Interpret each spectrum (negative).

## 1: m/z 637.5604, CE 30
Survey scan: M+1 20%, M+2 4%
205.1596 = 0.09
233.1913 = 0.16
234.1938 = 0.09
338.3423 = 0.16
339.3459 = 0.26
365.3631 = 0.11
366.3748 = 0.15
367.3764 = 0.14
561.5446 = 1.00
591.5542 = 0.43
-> Composition C39H74NO5-; not identified further. The selected precursor is its M+1 isotope peak. Eluted at 12.5 min.

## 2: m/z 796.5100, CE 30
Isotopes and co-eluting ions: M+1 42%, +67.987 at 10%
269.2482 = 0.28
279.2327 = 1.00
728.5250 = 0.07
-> Ion formula probably C41H76NNaO10P-. Eluted at 11.3 min.
Peak assignments: m/z 269.2482 C17H33O2-; m/z 279.2327 C18H31O2-; m/z 728.5250 C40H75NO8P-

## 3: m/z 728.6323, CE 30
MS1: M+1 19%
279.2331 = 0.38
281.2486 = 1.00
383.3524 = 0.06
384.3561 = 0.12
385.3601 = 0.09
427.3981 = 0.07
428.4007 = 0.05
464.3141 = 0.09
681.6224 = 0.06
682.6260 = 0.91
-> Composition C43H84NO7-; not identified further. Likely class: Sphingolipids. The selected precursor is its M+2 isotope peak. Eluted at 12.9 min.

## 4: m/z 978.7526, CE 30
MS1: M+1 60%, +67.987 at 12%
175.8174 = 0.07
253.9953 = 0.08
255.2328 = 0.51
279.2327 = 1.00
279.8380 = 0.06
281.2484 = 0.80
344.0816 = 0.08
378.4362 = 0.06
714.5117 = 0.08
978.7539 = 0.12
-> Likely formula C57H106NO9P ([M-H]-, ion C57H105NO9P-). Likely class: Glycerophospholipids. Eluted at 13.0 min.
Chance of each structure for C57H106NO9P [M-H]-: CCCCCC=CCC=CCCCCCCCC(=O)OC(COC(=O)CCCCCCCCCCCCCCC)COP(=O)(O)OCCNC(=O)CCCCCCCCCC=CCCCCCC (0.19); other (0.81)
Peak assignments: m/z 255.2328 C16H31O2-; m/z 279.2327 C18H31O2-; m/z 281.2484 C18H33O2-; m/z 978.7539 C57H105NO9P- precursor

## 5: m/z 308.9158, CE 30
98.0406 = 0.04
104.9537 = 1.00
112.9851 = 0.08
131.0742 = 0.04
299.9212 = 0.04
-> Reads as inorganic or metal-containing ion. The spectrum may be mixed. Eluted at 13.6 min.

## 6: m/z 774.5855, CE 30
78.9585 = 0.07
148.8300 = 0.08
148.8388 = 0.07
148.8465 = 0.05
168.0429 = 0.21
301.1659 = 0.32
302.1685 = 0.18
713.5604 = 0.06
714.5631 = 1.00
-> Composition C42H82N2O8P-; not identified further. The selected precursor is its M+1 isotope peak. Eluted at 12.0 min.

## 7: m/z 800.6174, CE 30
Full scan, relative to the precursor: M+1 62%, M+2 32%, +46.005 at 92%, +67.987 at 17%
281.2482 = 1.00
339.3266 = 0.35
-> Likely formula C45H88NO8P ([M-H]-, ion C45H87NO8P-). Eluted at 13.1 min.
Peak assignments: m/z 281.2482 C18H33O2-; m/z 339.3266 C22H43O2-

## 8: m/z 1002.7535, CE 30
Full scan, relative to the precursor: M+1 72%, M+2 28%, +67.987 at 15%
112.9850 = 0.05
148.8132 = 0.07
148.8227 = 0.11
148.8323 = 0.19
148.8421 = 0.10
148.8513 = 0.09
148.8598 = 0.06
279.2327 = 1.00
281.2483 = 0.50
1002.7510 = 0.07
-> Tentatively CCCCCC=CCC=CCCCCCCCC(=O)NCCOP(=O)(O)OCC(COC(=O)CCCCC=CCCCCCCCCCCC)OC(=O)CCCCCCCC=CC=CCCCCCC or a related isomer (C59H106NO9P, [M-H]-). Eluted at 12.7 min.
Peak assignments: m/z 279.2327 C18H31O2-; m/z 281.2483 C18H33O2-; m/z 1002.7510 C59H105NO9P- precursor

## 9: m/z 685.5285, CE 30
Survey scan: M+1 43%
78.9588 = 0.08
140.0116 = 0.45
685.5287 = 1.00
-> Tentatively the lipid PE-Cer 36:2;O2 (C38H75N2O6P, [M-H]-). Eluted at 11.3 min.
Peak assignments: m/z 78.9588 O3P-; m/z 140.0116 C2H7NO4P-; m/z 685.5287 C38H74N2O6P- precursor

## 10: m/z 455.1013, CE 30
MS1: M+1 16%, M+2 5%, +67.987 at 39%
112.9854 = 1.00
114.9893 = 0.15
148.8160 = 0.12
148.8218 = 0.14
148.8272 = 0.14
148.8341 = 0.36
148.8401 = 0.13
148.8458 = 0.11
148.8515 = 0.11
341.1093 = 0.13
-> Reads as magnesium adduct ion (MgC16H24O12Na-). Eluted at 13.4 min.

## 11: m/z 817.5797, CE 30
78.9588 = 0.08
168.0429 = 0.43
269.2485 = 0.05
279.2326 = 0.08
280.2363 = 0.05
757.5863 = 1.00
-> Composition C44H83NO10P-; not identified further. The selected precursor is its M+1 isotope peak. The spectrum may be mixed. Eluted at 12.0 min.

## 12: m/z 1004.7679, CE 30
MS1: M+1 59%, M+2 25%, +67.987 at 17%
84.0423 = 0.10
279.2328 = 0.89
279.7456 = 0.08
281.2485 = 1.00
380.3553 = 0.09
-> Ion formula probably C59H107NO9P-. Eluted at 13.1 min.
Peak assignments: m/z 279.2328 C18H31O2-; m/z 281.2485 C18H33O2-

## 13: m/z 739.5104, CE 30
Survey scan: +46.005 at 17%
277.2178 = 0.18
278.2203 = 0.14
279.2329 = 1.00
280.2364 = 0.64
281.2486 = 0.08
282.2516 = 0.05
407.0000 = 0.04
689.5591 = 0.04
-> [M-H]- of PE 36:4, C41H74NO8P. The selected precursor is its M+1 isotope peak. Eluted at 11.3 min.

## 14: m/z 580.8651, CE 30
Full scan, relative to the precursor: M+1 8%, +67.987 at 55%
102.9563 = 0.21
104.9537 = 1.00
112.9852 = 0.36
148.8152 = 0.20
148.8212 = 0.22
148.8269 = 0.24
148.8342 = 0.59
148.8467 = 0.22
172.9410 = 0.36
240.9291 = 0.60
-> Reads as inorganic or metal-containing ion. Eluted at 13.5 min.

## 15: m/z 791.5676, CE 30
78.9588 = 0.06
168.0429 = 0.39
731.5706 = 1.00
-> Ion formula probably C42H81NO10P-. The selected precursor is its M+1 isotope peak. The spectrum may be mixed. Eluted at 11.5 min.

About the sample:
Source: Helicoverpa armigera
Acquired on: Thermo Fusion Tribrid Orbitrap
Preparation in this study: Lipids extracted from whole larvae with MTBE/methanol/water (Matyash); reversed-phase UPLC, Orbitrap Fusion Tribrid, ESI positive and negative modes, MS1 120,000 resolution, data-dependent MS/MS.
Run details: method: negative mode; time: early response (0.5-6 h); medium: artificial diet; material: whole larvae; treatment: artificial diet (control)
Data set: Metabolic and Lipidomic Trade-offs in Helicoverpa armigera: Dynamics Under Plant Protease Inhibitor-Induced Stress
